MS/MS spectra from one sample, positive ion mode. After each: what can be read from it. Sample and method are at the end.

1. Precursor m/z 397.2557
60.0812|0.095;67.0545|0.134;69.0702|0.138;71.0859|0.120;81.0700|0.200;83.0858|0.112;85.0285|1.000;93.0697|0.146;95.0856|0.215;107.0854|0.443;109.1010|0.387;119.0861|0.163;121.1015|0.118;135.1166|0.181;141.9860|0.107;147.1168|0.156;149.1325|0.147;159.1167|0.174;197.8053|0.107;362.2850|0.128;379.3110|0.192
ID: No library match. Tentative formulas, best first: C20H38NaO6+ (score 0.09, explains 84%). By mass alone: 159.1167 C12H15+, 149.1325 C11H17+, 147.1168 C11H15+, 135.1166 C10H15+, 121.1015 C9H13+, 119.0861 C9H11+, 109.1010 C8H13+, 107.0854 C8H11+, 95.0856 C7H11+, 93.0697 C7H9+, 85.0285 C4H5O2+, 83.0858 C6H11+, 81.0700 C6H9+, 71.0859 C5H11+, 69.0702 C5H9+, 67.0545 C5H7+, 60.0812 C3H10N+. Often a marker: 85.0285 (the acylcarnitine marker); isomers are possible. Elutes at 382 s.

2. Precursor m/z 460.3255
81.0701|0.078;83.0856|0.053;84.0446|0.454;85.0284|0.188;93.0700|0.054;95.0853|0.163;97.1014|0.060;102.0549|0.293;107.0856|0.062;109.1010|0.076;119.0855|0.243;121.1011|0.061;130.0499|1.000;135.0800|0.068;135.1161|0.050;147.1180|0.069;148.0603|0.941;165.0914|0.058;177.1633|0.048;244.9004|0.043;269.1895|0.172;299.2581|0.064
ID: Best ion formula, uncertain: C24H46NO7+. Class: Carboxylic acids and derivatives. Elutes at 329 s.
Assigned peaks: m/z 81.0701 C6H9+ | m/z 83.0856 C6H11+ | m/z 84.0446 C4H6NO+ | m/z 85.0284 C4H5O2+ | m/z 93.0700 C7H9+ | m/z 95.0853 C7H11+ | m/z 97.1014 C7H13+ | m/z 102.0549 C4H8NO2+ | m/z 107.0856 C8H11+ | m/z 109.1010 C8H13+ | m/z 119.0855 C9H11+ | m/z 121.1011 C9H13+ | m/z 130.0499 C5H8NO3+ | m/z 135.0800 C9H11O+ | m/z 135.1161 C10H15+ | m/z 148.0603 C5H10NO4+ | m/z 165.0914 C10H13O2+ | m/z 177.1633 C13H21+ | m/z 299.2581 C18H35O3+ (C6H11NO4 lost)

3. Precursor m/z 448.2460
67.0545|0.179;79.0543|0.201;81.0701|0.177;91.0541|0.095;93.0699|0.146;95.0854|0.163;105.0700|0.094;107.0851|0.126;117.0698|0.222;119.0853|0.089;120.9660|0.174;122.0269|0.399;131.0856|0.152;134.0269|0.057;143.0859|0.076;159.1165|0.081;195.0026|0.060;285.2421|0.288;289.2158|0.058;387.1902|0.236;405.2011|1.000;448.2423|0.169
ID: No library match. No formula scored well. By mass alone: 159.1165 C12H15+, 143.0859 C11H11+, 131.0856 C10H11+, 119.0853 C9H11+, 117.0698 C9H9+, 107.0851 C8H11+, 105.0700 C8H9+, 95.0854 C7H11+, 93.0699 C7H9+, 91.0541 C7H7+, 81.0701 C6H9+, 79.0543 C6H7+, 67.0545 C5H7+. Elutes at 337 s.

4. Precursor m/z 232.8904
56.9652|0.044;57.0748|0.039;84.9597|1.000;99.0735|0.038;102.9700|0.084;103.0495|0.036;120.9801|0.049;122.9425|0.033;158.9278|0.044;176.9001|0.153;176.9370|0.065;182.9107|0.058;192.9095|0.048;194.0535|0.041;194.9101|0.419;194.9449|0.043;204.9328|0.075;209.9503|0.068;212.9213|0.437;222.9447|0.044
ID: Reads as inorganic or metal-containing ion. Elutes at 716 s.

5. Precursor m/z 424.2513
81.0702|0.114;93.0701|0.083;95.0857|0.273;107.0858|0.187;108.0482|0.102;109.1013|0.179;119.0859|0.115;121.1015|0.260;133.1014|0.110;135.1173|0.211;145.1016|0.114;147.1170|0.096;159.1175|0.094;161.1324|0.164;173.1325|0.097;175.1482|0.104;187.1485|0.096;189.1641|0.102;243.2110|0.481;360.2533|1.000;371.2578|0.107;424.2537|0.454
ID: Ion C23H38NO4S+, likely [M+H]+ of C23H37NO4S; structure open. Elutes at 276 s.
Assigned peaks: m/z 81.0702 C6H9+ | m/z 93.0701 C7H9+ | m/z 95.0857 C7H11+ | m/z 107.0858 C8H11+ | m/z 108.0482 C3H10NOS+ | m/z 109.1013 C8H13+ | m/z 119.0859 C9H11+ | m/z 121.1015 C9H13+ | m/z 133.1014 C10H13+ | m/z 135.1173 C10H15+ | m/z 145.1016 C11H13+ | m/z 147.1170 C11H15+ | m/z 159.1175 C12H15+ | m/z 161.1324 C12H17+ | m/z 173.1325 C13H17+ | m/z 175.1482 C13H19+ | m/z 187.1485 C14H19+ | m/z 189.1641 C14H21+ | m/z 243.2110 C18H27+ (C5H11NO4S lost) | m/z 360.2533 C22H34NO3+ (CH4OS lost) | m/z 424.2537 C23H38NO4S+ (precursor)

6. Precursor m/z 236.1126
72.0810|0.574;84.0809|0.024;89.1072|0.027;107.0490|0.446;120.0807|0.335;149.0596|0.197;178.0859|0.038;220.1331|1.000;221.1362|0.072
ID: Best ion formula, uncertain: C9H18NO6+. Another ion of the same compound would help confirm this. Elutes at 36 s.
Assigned peaks: m/z 72.0810 C4H10N+ (C5H8O6 lost) | m/z 107.0490 C7H7O+ (C2H11NO5 lost) | m/z 120.0807 C8H10N+ (CH8O6 lost)

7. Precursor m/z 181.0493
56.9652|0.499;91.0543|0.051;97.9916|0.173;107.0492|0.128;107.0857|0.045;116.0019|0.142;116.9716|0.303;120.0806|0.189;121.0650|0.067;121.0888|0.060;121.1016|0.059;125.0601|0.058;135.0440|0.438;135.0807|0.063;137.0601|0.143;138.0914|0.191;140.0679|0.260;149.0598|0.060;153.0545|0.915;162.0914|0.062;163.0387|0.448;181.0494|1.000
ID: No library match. No formula scored well. Mass differences fit H2O to 163.0387, CO to 153.0545, CO2 to 137.0601, CH2O2 to 135.0440. By mass alone: 153.0545 C8H9O3+, 137.0601 C8H9O2+, 125.0601 C7H9O2+, 121.0650 C8H9O+, 107.0492 C7H7O+, 91.0543 C7H7+. Elutes at 248 s.

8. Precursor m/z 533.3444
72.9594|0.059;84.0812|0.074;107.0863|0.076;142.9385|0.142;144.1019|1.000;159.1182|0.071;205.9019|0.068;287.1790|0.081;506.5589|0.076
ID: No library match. No formula scored well. By mass alone: 144.1019 C7H14NO2+, 84.0812 C5H10N+. Elutes at 286 s.

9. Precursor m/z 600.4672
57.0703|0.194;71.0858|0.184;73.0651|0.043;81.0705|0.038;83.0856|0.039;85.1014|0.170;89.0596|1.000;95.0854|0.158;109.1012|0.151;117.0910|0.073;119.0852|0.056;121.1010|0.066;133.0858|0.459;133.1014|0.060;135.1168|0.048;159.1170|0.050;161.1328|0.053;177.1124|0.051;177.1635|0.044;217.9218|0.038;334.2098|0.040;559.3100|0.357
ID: [M+NH4]+ of C30H62O10; probably Polidocanol, CCCCCCCCCCCCOCCOCCOCCOCCOCCOCCOCCOCCOCCO or a near isomer. Class: Organooxygen compounds. Elutes at 426 s.
Possible structures for C30H62O10 [M+NH4]+ (probability): 0.82 Polidocanol, CCCCCCCCCCCCOCCOCCOCCOCCOCCOCCOCCOCCOCCO | 0.03 CCCCCCCCCCOCCOCCOCCOCCOCCOCCOCCOCCOCCOCC | 0.15 other
Assigned peaks: m/z 57.0703 C4H9+ | m/z 71.0858 C5H11+ | m/z 73.0651 C4H9O+ | m/z 85.1014 C6H13+ | m/z 89.0596 C4H9O2+ | m/z 95.0854 C7H11+ | m/z 109.1012 C8H13+ | m/z 117.0910 C6H13O2+ | m/z 119.0852 C9H11+ | m/z 121.1010 C9H13+ | m/z 133.0858 C6H13O3+ | m/z 133.1014 C10H13+ | m/z 135.1168 C10H15+ | m/z 159.1170 C12H15+ | m/z 161.1328 C12H17+ | m/z 177.1124 C8H17O4+ | m/z 177.1635 C13H21+

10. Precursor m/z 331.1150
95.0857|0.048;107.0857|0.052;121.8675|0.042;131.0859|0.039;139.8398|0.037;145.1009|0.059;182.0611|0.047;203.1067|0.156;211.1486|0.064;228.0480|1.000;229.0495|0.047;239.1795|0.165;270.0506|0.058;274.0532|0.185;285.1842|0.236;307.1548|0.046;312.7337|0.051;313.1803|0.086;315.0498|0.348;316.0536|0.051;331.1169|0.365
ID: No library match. No formula scored well. By mass alone: 145.1009 C11H13+, 107.0857 C8H11+. Elutes at 271 s.

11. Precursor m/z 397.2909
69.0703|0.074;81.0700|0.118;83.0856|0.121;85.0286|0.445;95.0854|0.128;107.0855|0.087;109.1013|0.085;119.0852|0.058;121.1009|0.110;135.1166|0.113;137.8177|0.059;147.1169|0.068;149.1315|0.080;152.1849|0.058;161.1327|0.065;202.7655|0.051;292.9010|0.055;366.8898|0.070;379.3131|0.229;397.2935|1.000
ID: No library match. No formula scored well. By mass alone: 161.1327 C12H17+, 147.1169 C11H15+, 135.1166 C10H15+, 121.1009 C9H13+, 119.0852 C9H11+, 109.1013 C8H13+, 107.0855 C8H11+, 95.0854 C7H11+, 85.0286 C4H5O2+, 83.0856 C6H11+, 81.0700 C6H9+, 69.0703 C5H9+. Elutes at 383 s.

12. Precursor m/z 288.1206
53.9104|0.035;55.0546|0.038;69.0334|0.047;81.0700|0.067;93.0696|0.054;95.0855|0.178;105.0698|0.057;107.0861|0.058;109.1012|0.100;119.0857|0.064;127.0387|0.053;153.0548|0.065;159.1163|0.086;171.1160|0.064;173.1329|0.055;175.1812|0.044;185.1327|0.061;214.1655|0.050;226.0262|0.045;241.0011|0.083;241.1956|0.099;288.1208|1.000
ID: Ion C14H19NNaO4+, likely [M+Na]+ of C14H19NO4; structure open. Another ion of the same compound would help confirm this. Elutes at 241 s.
Assigned peaks: m/z 55.0546 C4H7+ | m/z 69.0334 C4H5O+ | m/z 81.0700 C6H9+ | m/z 93.0696 C7H9+ (C7H10NNaO4 lost) | m/z 95.0855 C7H11+ (C7H8NNaO4 lost) | m/z 105.0698 C8H9+ (C6H10NNaO4 lost) | m/z 107.0861 C8H11+ (C6H8NNaO4 lost) | m/z 109.1012 C8H13+ (C6H6NNaO4 lost) | m/z 119.0857 C9H11+ (C5H8NNaO4 lost) | m/z 127.0387 C6H7O3+ (C8H12NNaO lost) | m/z 153.0548 C8H9O3+ (C6H10NNaO lost) | m/z 159.1163 C12H15+ (C2H4NNaO4 lost) | m/z 171.1160 C13H15+ (CH4NNaO4 lost) | m/z 173.1329 C13H17+ (CH2NNaO4 lost) | m/z 288.1208 C14H19NNaO4+ (precursor)

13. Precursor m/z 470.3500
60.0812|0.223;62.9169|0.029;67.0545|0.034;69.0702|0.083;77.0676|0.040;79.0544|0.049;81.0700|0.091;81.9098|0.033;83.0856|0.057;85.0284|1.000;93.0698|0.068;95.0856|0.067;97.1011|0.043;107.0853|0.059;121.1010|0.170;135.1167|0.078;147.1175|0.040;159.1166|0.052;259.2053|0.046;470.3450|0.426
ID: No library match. No formula scored well. By mass alone: 159.1166 C12H15+, 135.1167 C10H15+, 121.1010 C9H13+, 107.0853 C8H11+, 95.0856 C7H11+, 93.0698 C7H9+, 85.0284 C4H5O2+, 83.0856 C6H11+, 81.0700 C6H9+, 69.0702 C5H9+, 60.0812 C3H10N+. Often a marker: 85.0284 (the acylcarnitine marker); isomers are possible. Elutes at 353 s.

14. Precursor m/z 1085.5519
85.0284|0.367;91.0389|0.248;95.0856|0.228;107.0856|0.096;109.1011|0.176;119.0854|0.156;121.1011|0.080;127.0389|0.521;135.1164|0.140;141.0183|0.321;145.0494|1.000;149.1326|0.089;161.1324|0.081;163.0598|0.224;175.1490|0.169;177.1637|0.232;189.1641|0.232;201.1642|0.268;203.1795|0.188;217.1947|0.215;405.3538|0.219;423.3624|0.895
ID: Ion C54H85O22+, likely [M+H]+ of C54H84O22; structure open. Elutes at 316 s.
Possible structures for C54H84O22 [M+H]+ (probability): 0.23 CC1=C(O)C(=O)CC(OC2CC(C)(C)CC3C4=CCC5C6(C)CCC(OC7OC(C(=O)O)C(O)C(O)C7OC7OC(CO)C(O)C(O)C7OC7OC(CO)C(O)C(O)C7O)C(C)(CO)C6CCC5(C)C4(C)CCC23C)O1 | 0.03 CC1=C(O)C(=O)CC(OC23CCC(C)(C)CC2C2=CCC4C5(C)CCC(OC6OC(C(=O)O)C(O)C(O)C6OC6OC(CO)C(O)C(O)C6OC6OC(CO)C(O)C(O)C6O)C(C)(CO)C5CCC4(C)C2(C)CC3C)O1 | 0.74 other
Assigned peaks: m/z 85.0284 C4H5O2+ | m/z 91.0389 C3H7O3+ | m/z 95.0856 C7H11+ | m/z 107.0856 C8H11+ | m/z 109.1011 C8H13+ | m/z 119.0854 C9H11+ | m/z 121.1011 C9H13+ | m/z 127.0389 C6H7O3+ | m/z 135.1164 C10H15+ | m/z 141.0183 C6H5O4+ | m/z 145.0494 C6H9O4+ | m/z 149.1326 C11H17+ | m/z 161.1324 C12H17+ | m/z 163.0598 C6H11O5+ | m/z 175.1490 C13H19+ | m/z 177.1637 C13H21+ | m/z 189.1641 C14H21+ | m/z 201.1642 C15H21+ | m/z 203.1795 C15H23+ | m/z 217.1947 C16H25+ | m/z 423.3624 C30H47O+

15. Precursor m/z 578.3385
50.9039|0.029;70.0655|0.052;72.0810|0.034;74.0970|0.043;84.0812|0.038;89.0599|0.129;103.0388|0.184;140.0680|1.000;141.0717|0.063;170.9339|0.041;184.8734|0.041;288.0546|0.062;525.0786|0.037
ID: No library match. No formula scored well. By mass alone: 103.0388 C4H7O3+, 89.0599 C4H9O2+, 70.0655 C4H8N+. Elutes at 182 s.

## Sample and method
Sample origin: Mus musculus
Mass spectrometer: Q Exactive
Sample: sleep: sleep deprivation; strain: C57BL/6N; treatment: MV; method: C18 reverse phase, positive mode, Q Exactive; latitude and longitude as deposited: 42.06 N, 87.67 W; time: surgery; material: stool; extract: methanol-water (1:1)
Dataset: ONR Primary - Stool
Repository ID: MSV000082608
